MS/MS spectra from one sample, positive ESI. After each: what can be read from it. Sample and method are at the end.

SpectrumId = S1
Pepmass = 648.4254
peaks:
(83.0492,5.1) C5H7O+
(86.0960,12.9) C5H12N+
(124.9992,22.1) C2H6O4P+
(133.0907,5.9)
(183.8258,7.1)
(184.0752,100.0) C12H10NO+
(185.0752,13.3)
(192.0672,4.9) C10H10NO3+
(196.9638,6.8)
(243.0607,6.8)
(262.2535,5.9) C18H32N+
(264.2644,7.1)
(307.1664,4.6) C14H28O5P+
(329.2061,4.3)
(337.1658,4.9) C18H25O6+
(344.8930,5.4)
(346.9378,4.9)
(371.2382,5.4) C20H36O4P+
(373.9525,5.6)
(387.2631,4.9)
(413.2365,4.6)
(433.2238,6.9)
(448.7204,4.8)
(498.7845,5.8)
(513.7813,6.9)
(531.1989,5.3)
(537.2836,4.9)
(551.0942,6.9)
(559.0153,5.1)
(580.9688,5.6)
(599.0259,4.6)
(610.9582,4.9)
(627.0752,5.6)
(633.8262,5.6)
(645.3513,5.3)
(648.4175,28.2)
Result: Tentative composition C33H63NO9P+. Likely class: Glycerophospholipids. Estimated probability 0.55. Eluted at 518 s.

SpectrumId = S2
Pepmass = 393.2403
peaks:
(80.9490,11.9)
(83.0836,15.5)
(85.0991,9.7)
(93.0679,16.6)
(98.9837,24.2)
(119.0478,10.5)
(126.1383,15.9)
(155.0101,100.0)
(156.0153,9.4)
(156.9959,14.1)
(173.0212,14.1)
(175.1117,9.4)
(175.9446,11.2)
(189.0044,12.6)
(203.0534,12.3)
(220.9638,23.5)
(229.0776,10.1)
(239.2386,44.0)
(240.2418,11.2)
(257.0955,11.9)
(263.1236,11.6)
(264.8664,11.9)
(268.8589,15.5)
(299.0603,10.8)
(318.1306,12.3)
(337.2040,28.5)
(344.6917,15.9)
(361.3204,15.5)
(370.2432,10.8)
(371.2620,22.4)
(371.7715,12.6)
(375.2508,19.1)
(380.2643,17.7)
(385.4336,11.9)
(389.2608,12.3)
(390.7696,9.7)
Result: Tentative composition C19H38O6P+. Much of the strong signal is not assigned to this ion. Eluted at 515 s.

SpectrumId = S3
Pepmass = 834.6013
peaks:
(86.0960,6.0) C5H12N+
(102.0534,5.2)
(102.0938,2.7)
(104.1095,2.5)
(105.1114,3.8)
(124.9688,3.0)
(125.0000,7.3) C2H6O4P+
(146.9812,3.5)
(159.0902,3.1)
(184.0741,100.0) C5H15NO4P+
(185.0753,2.5)
(228.9089,3.0)
(248.9163,3.4)
(267.0141,2.5)
(286.8225,2.6)
(294.1046,3.3)
(297.8335,2.6)
(315.0095,3.3)
(327.1326,4.8)
(329.1073,2.5)
(333.0071,2.9)
(339.3144,2.6)
(362.1779,2.7)
(383.1377,3.2)
(531.7311,2.7)
(546.3606,4.5) C28H53NO7P+
(577.5435,2.8)
(577.8294,3.1)
(623.9650,2.5)
(645.0255,2.9)
(673.2634,4.3)
(675.0593,2.6)
(735.0974,2.5)
(792.0091,2.8)
(808.0086,4.2)
(834.6038,24.2) C48H85NO8P+ (precursor)
Result: Ion C48H85NO8P+, likely [M+H]+ of C48H84NO8P; structure open. Likely class: Glycerophospholipids. Estimated probability 0.98. Eluted at 512 s.

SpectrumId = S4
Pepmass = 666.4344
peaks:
(86.0965,6.0) C5H12N+
(104.1067,3.7)
(124.9980,4.0)
(184.0739,100.0) C5H15NO4P+
(185.0756,5.9)
(487.2820,2.2)
(546.3685,2.3)
(663.4470,2.2)
(666.4362,35.2) C33H65NO10P+ (precursor)
Result: Likely the lipid PC 25:1;O2 (C33H64NO10P, [M+H]+). Estimated probability 0.79. Eluted at 520 s.

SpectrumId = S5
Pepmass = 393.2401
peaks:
(81.0707,8.7) C6H9+
(82.0714,3.6)
(82.9802,4.1)
(85.1015,4.4) C6H13+
(98.9876,4.2)
(99.0427,5.7)
(109.1026,3.6)
(123.1156,10.4)
(140.0787,5.0)
(149.0221,8.9)
(151.9389,3.5)
(153.0483,3.8)
(154.9734,3.3)
(155.0104,100.0) C3H8O5P+
(155.0420,3.3)
(173.0080,4.1)
(176.9897,3.4)
(213.0229,3.5)
(216.9735,3.5)
(233.1484,3.3)
(236.2364,4.7)
(239.2403,25.7)
(245.1864,4.2)
(259.0895,3.5)
(261.0471,3.1)
(305.1574,3.1)
(325.2112,3.4)
(335.1860,3.7)
(338.0313,4.0)
(338.2852,4.0)
(352.8046,3.5)
(365.3113,4.4)
(371.2301,3.3)
(380.7743,4.1)
(382.7451,4.0)
(393.2429,6.1) C19H38O6P+ (precursor)
Result: Tentative composition C19H38O6P+. A better scan would help confirm this. Estimated probability 0.83. Eluted at 517 s.

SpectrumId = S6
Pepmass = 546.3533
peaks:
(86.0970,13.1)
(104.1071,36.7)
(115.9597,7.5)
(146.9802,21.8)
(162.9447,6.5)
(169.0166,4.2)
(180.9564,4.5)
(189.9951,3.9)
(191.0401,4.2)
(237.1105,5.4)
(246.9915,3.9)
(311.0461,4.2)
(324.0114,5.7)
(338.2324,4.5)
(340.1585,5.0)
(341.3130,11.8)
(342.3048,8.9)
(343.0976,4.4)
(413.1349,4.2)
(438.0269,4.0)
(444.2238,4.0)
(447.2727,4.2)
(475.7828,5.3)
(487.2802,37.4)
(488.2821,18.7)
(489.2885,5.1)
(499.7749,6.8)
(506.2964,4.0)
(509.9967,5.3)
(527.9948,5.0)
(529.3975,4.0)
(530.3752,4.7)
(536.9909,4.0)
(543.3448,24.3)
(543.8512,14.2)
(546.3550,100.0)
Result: A weak lead: LPC 18:0, C26H54NO7P, [M+Na]+. Eluted at 520 s.

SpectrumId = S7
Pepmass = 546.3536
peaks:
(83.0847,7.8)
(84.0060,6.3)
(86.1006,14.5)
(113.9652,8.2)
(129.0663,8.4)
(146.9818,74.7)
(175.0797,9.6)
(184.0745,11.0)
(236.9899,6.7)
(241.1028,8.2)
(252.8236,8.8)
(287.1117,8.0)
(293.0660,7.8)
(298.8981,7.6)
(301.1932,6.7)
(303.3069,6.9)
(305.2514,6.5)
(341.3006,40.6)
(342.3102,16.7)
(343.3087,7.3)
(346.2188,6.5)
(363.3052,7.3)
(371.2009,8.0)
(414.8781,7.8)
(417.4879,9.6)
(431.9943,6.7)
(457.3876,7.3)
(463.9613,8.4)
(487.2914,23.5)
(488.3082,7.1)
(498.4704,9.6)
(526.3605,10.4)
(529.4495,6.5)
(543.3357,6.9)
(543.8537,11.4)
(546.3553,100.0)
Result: A weak lead: LPC 18:0 or its isomer PC O-18:0, C26H54NO7P, [M+Na]+. Eluted at 513 s.

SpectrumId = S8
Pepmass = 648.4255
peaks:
(119.0849,4.1) C9H11+
(124.9967,8.6)
(132.0806,4.8) C9H10N+
(165.0237,3.8)
(184.0737,100.0) C5H15NO4P+
(185.0806,5.8) C9H13O4+
(199.1298,5.2)
(208.9746,3.8)
(225.0537,4.2) C7H14O6P+
(248.8577,4.9)
(274.9776,4.6)
(288.9012,4.0)
(321.8219,4.8)
(332.9008,3.6)
(338.9456,4.2)
(346.8015,4.0)
(353.2699,3.8)
(367.9908,4.1)
(371.2610,4.2)
(376.9646,4.3)
(379.2432,3.8)
(381.9048,4.2)
(404.9859,4.0)
(421.0858,5.6)
(433.2231,3.8)
(453.1649,3.7)
(489.7857,6.1)
(493.1594,4.0)
(522.9095,3.8)
(532.8163,5.2)
(550.6745,3.8)
(557.0754,4.0)
(564.3002,4.2)
(619.2260,4.1)
(646.4116,4.6)
(648.4266,17.9) C33H63NO9P+ (precursor)
Result: Tentative composition C33H63NO9P+. Likely class: Glycerophospholipids. Estimated probability 0.75. Eluted at 517 s.

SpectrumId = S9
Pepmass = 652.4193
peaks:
(84.0554,5.0)
(125.0010,4.9) C2H6O4P+
(178.9314,5.7)
(184.0737,100.0) C5H15NO4P+
(185.0816,6.1) C9H13O4+
(209.1113,4.5)
(259.9852,4.1)
(321.2191,4.0)
(324.8889,4.4)
(337.1035,4.9)
(338.2687,4.4) C20H36NO3+
(366.8657,4.6)
(369.7338,4.0)
(373.4617,5.7)
(418.0226,4.0)
(425.3346,7.2)
(439.6982,4.2)
(440.1422,6.5)
(460.7774,4.4)
(462.7683,4.1)
(469.1576,5.3)
(493.2039,4.2)
(524.2678,5.0)
(553.6384,6.4)
(554.7386,3.8)
(577.3386,4.0)
(581.2976,5.3)
(590.6932,5.7)
(602.7991,6.4)
(605.0871,5.2)
(614.3788,5.2)
(623.6157,5.0)
(631.8145,4.6)
(646.8706,5.9)
(650.4318,8.2)
(652.4250,18.3) C32H63NO10P+ (precursor)
Result: Ion C32H63NO10P+, likely [M+H]+ of C32H62NO10P; structure open. Likely class: Glycerophospholipids. Estimated probability 0.75. Eluted at 512 s.

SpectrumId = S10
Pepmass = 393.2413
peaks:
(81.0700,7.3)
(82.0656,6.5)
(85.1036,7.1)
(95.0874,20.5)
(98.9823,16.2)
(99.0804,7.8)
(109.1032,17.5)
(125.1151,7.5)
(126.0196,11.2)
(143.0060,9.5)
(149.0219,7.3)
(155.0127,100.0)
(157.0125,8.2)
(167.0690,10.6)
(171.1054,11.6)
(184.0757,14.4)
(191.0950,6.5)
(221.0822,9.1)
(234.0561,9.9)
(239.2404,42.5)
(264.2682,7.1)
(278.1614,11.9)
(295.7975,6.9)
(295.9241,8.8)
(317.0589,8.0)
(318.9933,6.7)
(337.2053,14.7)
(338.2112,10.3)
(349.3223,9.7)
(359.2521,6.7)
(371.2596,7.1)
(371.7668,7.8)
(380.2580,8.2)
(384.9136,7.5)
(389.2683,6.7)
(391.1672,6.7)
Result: Tentative composition C19H38O6P+. Eluted at 518 s.

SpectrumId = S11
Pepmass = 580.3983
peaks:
(83.0889,7.9)
(124.9999,24.8) C2H6O4P+
(129.0529,6.3)
(163.9975,7.4)
(164.0463,4.5)
(171.0820,6.1) C12H11O+
(184.0737,97.3) C5H15NO4P+
(189.0403,5.3)
(198.9657,4.4) C3H4O8P+
(204.8360,5.6)
(210.0399,3.7)
(215.0529,3.4)
(231.8603,3.9)
(243.0488,6.6)
(256.2573,5.2)
(268.9095,7.9)
(277.1430,4.4) C16H21O4+
(282.0539,6.3)
(290.1543,3.5)
(302.8108,5.3)
(302.9854,6.1)
(303.1882,3.7)
(329.2017,4.4)
(387.1450,4.5)
(392.1296,4.7)
(411.7310,3.5)
(419.2195,6.0)
(433.0671,4.4)
(490.2248,3.7)
(502.8850,5.5)
(503.3298,5.0)
(505.4425,6.8)
(530.9183,3.9)
(577.3731,3.7)
(578.3836,3.7)
(580.4005,100.0) C29H59NO8P+ (precursor)
Result: A weak lead: PC 21:0, C29H58NO8P, [M+H]+. Estimated probability 0.58. Eluted at 518 s.

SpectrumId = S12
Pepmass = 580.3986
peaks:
(123.0741,7.0)
(127.0817,7.9)
(155.0069,10.1)
(155.1043,5.9)
(184.0728,100.0) C5H15NO4P+
(185.0110,7.2)
(191.1121,8.5)
(203.0161,7.2)
(203.0371,6.3)
(216.1252,7.4)
(236.9870,7.2)
(248.9000,5.9)
(256.8932,5.9)
(273.1939,6.3)
(276.0263,8.3)
(283.1282,7.9)
(291.6785,6.6)
(300.7617,6.6)
(300.8456,6.8)
(309.2047,6.3)
(317.0697,9.8)
(320.1794,8.1)
(391.0376,5.7)
(405.2092,6.6)
(417.7859,6.6)
(431.1511,5.7)
(492.7432,14.2)
(508.0030,6.3)
(514.5906,8.8)
(526.3860,5.7) C26H57NO7P+
(547.1508,8.1)
(553.3306,10.5)
(559.8276,7.4)
(565.3218,7.0)
(578.4149,8.3)
(580.3969,74.9) C29H59NO8P+ (precursor)
Result: Ion C29H59NO8P+, likely [M+H]+ of C29H58NO8P; structure open. Likely class: Glycerophospholipids. Estimated probability 0.71. Eluted at 521 s.

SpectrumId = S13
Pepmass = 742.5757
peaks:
(98.9806,4.8)
(104.1083,4.1) C5H14NO+
(112.9883,6.9) C4HO4+
(113.1331,4.3) C8H17+
(115.0809,4.5)
(125.0007,8.0) C2H6O4P+
(157.0879,4.0)
(161.0818,4.5) C7H13O4+
(166.0643,5.1) C5H13NO3P+
(184.0758,100.0) C12H10NO+
(185.0788,9.5)
(186.0774,8.7)
(215.0788,4.7)
(224.1055,4.9) C8H19NO4P+
(245.7981,4.1)
(253.1082,4.7)
(285.8794,5.1)
(311.6615,4.5)
(326.0828,4.5)
(355.9037,4.1)
(409.2282,4.3)
(472.2351,5.3)
(495.2792,4.7)
(506.3713,6.9)
(524.3705,4.8) C26H55NO7P+
(531.6091,4.1)
(533.1846,5.3)
(547.3690,7.3)
(563.5607,5.7)
(571.3063,4.4)
(588.2813,4.1)
(641.5437,5.3)
(703.3486,6.8)
(737.8369,11.1)
(740.3208,4.3)
(742.5752,21.7) C42H81NO7P+ (precursor)
Result: Likely the lipid PC O-34:3 (C42H80NO7P, [M+H]+). Estimated probability 0.75. Eluted at 513 s.

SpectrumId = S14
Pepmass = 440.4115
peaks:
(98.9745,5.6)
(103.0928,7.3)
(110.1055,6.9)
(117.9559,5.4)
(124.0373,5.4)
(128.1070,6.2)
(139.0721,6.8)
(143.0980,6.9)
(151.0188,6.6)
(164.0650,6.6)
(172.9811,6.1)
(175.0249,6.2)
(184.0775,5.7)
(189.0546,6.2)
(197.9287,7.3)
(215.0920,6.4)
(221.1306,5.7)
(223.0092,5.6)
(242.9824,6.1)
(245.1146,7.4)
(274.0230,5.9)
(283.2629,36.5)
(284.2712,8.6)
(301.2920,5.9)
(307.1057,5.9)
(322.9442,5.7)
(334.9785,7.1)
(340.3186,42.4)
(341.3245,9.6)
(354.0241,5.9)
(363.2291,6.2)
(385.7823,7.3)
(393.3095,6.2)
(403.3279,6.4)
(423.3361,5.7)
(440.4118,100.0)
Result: Tentative composition C27H54NO3+. A better scan would help confirm this. Eluted at 519 s.

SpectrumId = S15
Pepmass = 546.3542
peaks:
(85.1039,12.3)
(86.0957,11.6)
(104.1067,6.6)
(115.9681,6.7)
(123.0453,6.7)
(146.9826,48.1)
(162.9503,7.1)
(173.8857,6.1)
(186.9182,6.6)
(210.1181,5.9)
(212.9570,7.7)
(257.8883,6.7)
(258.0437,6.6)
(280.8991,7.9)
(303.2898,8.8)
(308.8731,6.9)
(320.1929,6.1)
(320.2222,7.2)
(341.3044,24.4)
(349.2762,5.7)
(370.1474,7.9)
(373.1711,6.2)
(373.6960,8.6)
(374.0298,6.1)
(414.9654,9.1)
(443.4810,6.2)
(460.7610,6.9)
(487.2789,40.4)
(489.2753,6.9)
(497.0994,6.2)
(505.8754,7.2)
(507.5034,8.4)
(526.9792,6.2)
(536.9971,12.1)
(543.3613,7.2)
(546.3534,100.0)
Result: A weak lead: LPC 18:0 or its isomer PC O-18:0, C26H54NO7P, [M+Na]+. Eluted at 511 s.

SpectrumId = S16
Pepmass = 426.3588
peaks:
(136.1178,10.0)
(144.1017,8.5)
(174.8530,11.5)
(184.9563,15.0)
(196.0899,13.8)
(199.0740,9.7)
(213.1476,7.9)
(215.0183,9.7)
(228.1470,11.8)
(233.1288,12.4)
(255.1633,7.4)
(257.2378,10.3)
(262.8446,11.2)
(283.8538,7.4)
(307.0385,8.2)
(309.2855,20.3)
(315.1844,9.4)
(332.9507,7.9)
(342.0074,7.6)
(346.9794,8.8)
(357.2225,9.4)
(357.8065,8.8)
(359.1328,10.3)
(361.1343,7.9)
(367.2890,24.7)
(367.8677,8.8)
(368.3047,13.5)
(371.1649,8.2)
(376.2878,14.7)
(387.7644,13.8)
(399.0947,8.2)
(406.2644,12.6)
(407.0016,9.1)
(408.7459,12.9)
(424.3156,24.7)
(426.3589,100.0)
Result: Tentative composition C25H48NO4+. A better scan would help confirm this. Much of the strong signal is not assigned to this ion. Eluted at 510 s.

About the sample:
Organism: Homo sapiens
Mass spectrometer: maXis 4G
Preparation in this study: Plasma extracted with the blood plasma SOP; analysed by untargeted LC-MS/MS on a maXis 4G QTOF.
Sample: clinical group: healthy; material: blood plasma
Project: Nobel twin study blood plasma
MassIVE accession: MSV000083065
